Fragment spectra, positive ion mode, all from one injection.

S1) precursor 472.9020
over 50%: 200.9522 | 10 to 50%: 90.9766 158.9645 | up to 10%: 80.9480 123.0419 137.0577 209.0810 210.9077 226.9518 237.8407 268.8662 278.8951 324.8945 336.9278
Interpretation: Reads as inorganic or metal-containing ion. Estimated probability 0.80. tR 788 s.

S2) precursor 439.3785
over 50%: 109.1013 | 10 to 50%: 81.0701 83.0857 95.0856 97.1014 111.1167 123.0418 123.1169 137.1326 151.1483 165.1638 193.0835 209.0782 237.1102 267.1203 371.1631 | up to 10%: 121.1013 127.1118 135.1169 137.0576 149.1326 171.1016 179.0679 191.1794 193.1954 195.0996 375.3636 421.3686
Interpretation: Ion C27H51O4+, likely [M+H]+ of C27H50O4; structure open. Estimated probability 0.78. tR 674 s.
Fragment ions: 81.0701: C6H9+; 83.0857: C6H11+; 95.0856: C7H11+; 97.1014: C7H13+; 109.1013: C8H13+; 111.1167: C8H15+; 121.1013: C9H13+; 123.1169: C9H15+; 127.1118: C8H15O+; 135.1169: C10H15+; 137.1326: C10H17+; 149.1326: C11H17+; 151.1483: C11H19+; 165.1638: C12H21+; 171.1016: C9H15O3+; 191.1794: C14H23+; 193.1954: C14H25+; 421.3686: C27H49O3+ (H2O lost)

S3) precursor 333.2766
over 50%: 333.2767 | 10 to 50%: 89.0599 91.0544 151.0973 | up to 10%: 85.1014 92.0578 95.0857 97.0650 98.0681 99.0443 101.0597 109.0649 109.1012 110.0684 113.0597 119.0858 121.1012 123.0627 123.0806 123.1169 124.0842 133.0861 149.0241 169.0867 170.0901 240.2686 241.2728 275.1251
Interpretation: Ion C20H38NaO2+, likely [M+Na]+ of C20H38O2; structure open. Another ion of the same compound would help confirm this. Estimated probability 0.72. tR 663 s.
Fragment ions: 85.1014: C6H13+; 91.0544: C7H7+; 95.0857: C7H11+; 97.0650: C6H9O+; 99.0443: C5H7O2+; 101.0597: C5H9O2+; 109.0649: C7H9O+; 109.1012: C8H13+; 113.0597: C6H9O2+; 119.0858: C9H11+; 121.1012: C9H13+; 123.1169: C9H15+; 333.2767: precursor

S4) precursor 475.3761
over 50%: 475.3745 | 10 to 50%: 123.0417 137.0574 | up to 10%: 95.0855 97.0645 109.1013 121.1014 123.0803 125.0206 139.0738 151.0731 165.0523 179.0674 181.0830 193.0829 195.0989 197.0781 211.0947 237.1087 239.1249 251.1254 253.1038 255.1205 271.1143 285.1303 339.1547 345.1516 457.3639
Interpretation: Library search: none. Candidate ion formulas, none certain: C28H52NaO4+ (64% of fragment height). Low-mass fragments fit 121.1014 C9H13+, 97.0645 C6H9O+, 95.0855 C7H11+. tR 685 s.

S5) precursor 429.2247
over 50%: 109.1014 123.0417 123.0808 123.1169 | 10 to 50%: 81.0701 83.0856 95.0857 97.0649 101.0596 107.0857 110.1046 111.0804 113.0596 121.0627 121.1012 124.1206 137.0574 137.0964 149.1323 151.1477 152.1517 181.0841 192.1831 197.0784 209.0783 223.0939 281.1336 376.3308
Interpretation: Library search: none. Candidate ion formulas, none certain: C23H34NaO6+ (87% of fragment height). Low-mass fragments fit 151.1477 C11H19+, 149.1323 C11H17+, 137.0964 C9H13O+, 123.1169 C9H15+, 121.1012 C9H13+, 113.0596 C6H9O2+, 111.0804 C7H11O+, 109.1014 C8H13+, 107.0857 C8H11+, 101.0596 C5H9O2+, 97.0649 C6H9O+, 95.0857 C7H11+, 83.0856 C6H11+, 81.0701 C6H9+. tR 664 s.

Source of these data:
Source given for the study: environmental samples
Mass spectrometer: Q Exactive
Study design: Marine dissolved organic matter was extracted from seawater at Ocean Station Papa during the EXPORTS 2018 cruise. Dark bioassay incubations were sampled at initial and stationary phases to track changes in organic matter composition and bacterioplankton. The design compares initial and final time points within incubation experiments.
This injection: material: seawater dissolved organic matter extract; extract: PPL solid-phase extraction, methanol eluate
Project: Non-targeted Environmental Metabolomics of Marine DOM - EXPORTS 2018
